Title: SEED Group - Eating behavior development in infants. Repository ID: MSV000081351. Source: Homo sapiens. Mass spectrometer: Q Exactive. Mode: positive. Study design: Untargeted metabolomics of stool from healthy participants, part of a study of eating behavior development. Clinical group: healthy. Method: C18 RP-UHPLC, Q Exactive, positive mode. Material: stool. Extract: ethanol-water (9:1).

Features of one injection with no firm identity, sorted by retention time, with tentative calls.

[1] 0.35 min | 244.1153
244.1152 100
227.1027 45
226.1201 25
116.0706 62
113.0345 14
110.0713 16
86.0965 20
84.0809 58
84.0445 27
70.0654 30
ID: Best ion formula, uncertain: C9H19NNaO5+. Another ion of the same compound would help confirm this. Confidence 0.85.
Assigned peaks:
- 244.1152 = precursor
- 116.0706 = C5H10NO2+
- 86.0965 = C5H12N+
- 84.0809 = C5H10N+
- 84.0445 = C4H6NO+
- 70.0654 = C4H8N+

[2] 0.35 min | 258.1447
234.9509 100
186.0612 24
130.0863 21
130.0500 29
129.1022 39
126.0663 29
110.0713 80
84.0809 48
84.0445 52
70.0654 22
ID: Ion C11H20N3O4+, likely [M+H]+ of C11H19N3O4; structure open. A better scan would help confirm this. Confidence 0.87.
Assigned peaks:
- 130.0863 = C6H12NO2+
- 130.0500 = C5H8NO3+
- 129.1022 = C6H13N2O+
- 126.0663 = C5H8N3O+
- 110.0713 = C5H8N3+
- 84.0809 = C5H10N+
- 84.0445 = C4H6NO+
- 70.0654 = C4H8N+

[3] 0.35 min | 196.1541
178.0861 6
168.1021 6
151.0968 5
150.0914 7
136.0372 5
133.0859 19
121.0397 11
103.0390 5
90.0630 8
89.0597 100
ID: Ion C8H22NO4+, likely [M+NH4]+ of C8H18O4; structure open. Confidence 0.77.
Assigned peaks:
- 151.0968 = C6H15O4+ loss of C2H7N
- 103.0390 = C4H7O3+ loss of C4H15NO
- 89.0597 = C4H9O2+
Ranked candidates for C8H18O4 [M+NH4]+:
- 2-[2-(2-Ethoxyethoxy)ethoxy]ethanol, CCOCCOCCOCCO 29%
- other 71%

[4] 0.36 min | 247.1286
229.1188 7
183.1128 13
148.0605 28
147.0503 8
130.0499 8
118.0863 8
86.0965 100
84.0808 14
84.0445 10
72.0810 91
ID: Likely Val-Glu, CC(C)C(N)C(=O)NC(CCC(=O)O)C(=O)O or a close isomer (C10H18N2O5, [M+H]+). Confidence 0.70.
Assigned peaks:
- 229.1188 = C10H17N2O4+ loss of H2O
- 183.1128 = C9H15N2O2+ loss of CH2O2 + H2O
- 148.0605 = C5H10NO4+ loss of C5H9NO
- 130.0499 = C5H8NO3+
- 118.0863 = C5H12NO2+
- 86.0965 = C5H12N+
- 84.0808 = C5H10N+
- 84.0445 = C4H6NO+
- 72.0810 = C4H10N+
Ranked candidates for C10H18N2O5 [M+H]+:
- Val-Glu, CC(C)C(N)C(=O)NC(CCC(=O)O)C(=O)O 70%
- other 30%

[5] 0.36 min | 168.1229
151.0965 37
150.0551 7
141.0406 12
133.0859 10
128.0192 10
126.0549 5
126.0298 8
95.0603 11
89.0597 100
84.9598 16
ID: Tentatively Triethylene glycol, OCCOCCOCCO (C6H14O4, [M+NH4]+). Confidence 0.68.
Assigned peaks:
- 151.0965 = C6H15O4+ loss of NH3
- 89.0597 = C4H9O2+ loss of C2H9NO2
Ranked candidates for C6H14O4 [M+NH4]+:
- Triethylene glycol, OCCOCCOCCO 68%
- 1-[1-(1-hydroxyethoxy)ethoxy]ethanol, CC(O)OC(C)OC(C)O 4%
- other 28%

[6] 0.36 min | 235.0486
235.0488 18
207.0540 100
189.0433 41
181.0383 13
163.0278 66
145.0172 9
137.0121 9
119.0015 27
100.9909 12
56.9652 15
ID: Reads as metal adduct ion. Confidence 0.90.

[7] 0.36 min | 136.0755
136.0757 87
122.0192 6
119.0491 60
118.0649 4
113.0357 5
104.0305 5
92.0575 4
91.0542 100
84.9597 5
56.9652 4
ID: The ion is C8H10NO+. A better scan would help confirm this. Confidence 0.98.
Assigned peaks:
- 136.0757 = precursor
- 119.0491 = C8H7O+ loss of NH3
- 118.0649 = C8H8N+ loss of H2O
- 91.0542 = C7H7+ loss of CH3NO

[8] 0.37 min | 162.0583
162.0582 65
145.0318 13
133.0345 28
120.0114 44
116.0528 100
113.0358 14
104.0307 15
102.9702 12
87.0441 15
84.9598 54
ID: Ion C6H12NO2S+, likely [M+H]+ of C6H11NO2S; structure open. Confidence 0.83.
Assigned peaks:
- 162.0582 = precursor
- 145.0318 = C6H9O2S+ loss of NH3
- 120.0114 = C3H6NO2S+ loss of C3H6
- 116.0528 = C5H10NS+ loss of CH2O2
- 87.0441 = C4H7O2+ loss of C2H5NS
Ranked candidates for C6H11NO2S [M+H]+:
- 5,5-Dimethyl-1,3-thiazolane-4-carboxylic acid, CC1(C)SCNC1C(=O)O 19%
- CC1(C)NC(C(=O)O)CS1 8%
- allyl cysteine, C=CCNC(CS)C(=O)O 3%
- other 70%

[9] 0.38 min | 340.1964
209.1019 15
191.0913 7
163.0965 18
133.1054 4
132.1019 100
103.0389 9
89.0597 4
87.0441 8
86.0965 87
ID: Best ion formula, uncertain: C14H30NO8+. Confidence 0.66.
Assigned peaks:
- 209.1019 = C8H17O6+
- 191.0913 = C8H15O5+
- 163.0965 = C7H15O4+
- 132.1019 = C6H14NO2+
- 103.0389 = C4H7O3+
- 87.0441 = C4H7O2+
- 86.0965 = C5H12N+

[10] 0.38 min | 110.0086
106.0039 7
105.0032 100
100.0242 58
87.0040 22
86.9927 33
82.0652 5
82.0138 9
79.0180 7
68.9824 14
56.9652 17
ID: Reads as magnesium adduct ion (MgC3H4NO2+). Confidence 0.88.

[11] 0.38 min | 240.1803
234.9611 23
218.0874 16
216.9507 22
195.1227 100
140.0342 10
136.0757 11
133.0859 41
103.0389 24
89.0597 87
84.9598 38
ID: Ion C10H26NO5+, likely [M+NH4]+ of C10H22O5; structure open. Confidence 0.84.
Assigned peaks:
- 195.1227 = C8H19O5+ loss of C2H7N
- 103.0389 = C4H7O3+
- 89.0597 = C4H9O2+
Ranked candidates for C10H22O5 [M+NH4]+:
- 3,6,9,12-Tetraoxatetradecan-1-ol, CCOCCOCCOCCOCCO 51%
- other 49%

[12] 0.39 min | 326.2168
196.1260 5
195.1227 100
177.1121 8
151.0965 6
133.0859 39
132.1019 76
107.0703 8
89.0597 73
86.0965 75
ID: Best ion formula, uncertain: C14H32NO7+. Another ion of the same compound would help confirm this. Confidence 0.71.
Assigned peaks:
- 195.1227 = C8H19O5+
- 177.1121 = C8H17O4+
- 151.0965 = C6H15O4+
- 132.1019 = C6H14NO2+
- 107.0703 = C4H11O3+
- 89.0597 = C4H9O2+
- 86.0965 = C5H12N+

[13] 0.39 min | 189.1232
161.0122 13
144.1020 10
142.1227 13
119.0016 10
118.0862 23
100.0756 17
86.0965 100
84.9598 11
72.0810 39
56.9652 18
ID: Ion C8H17N2O3+, likely [M+H]+ of C8H16N2O3; structure open. Confidence 0.90.
Assigned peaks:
- 144.1020 = C7H14NO2+ loss of CH3NO
- 118.0862 = C5H12NO2+ loss of C3H5NO
- 100.0756 = C5H10NO+ loss of C3H7NO2
- 86.0965 = C5H12N+
- 72.0810 = C4H10N+

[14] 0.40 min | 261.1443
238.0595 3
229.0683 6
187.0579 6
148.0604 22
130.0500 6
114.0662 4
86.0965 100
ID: Likely Leu-Glu, CC(C)CC(N)C(=O)NC(CCC(=O)O)C(=O)O or a close isomer (C11H20N2O5, [M+H]+). Confidence 0.72.
Assigned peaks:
- 148.0604 = C5H10NO4+
- 130.0500 = C5H8NO3+
- 86.0965 = C5H12N+
Ranked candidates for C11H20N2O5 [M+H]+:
- Isoleucylglutamate, CCC(C)C(N)C(=O)NC(CCC(=O)O)C(=O)O 16%
- Leu-Glu, CC(C)CC(N)C(=O)NC(CCC(=O)O)C(=O)O 8%
- other 76%

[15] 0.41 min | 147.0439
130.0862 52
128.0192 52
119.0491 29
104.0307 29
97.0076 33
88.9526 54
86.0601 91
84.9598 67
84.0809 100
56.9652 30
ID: Losses from the precursor: CO to 119.0491. Fragments with one fitting formula: 86.0601 C4H8NO+, 84.0809 C5H10N+. No formula scored well. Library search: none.
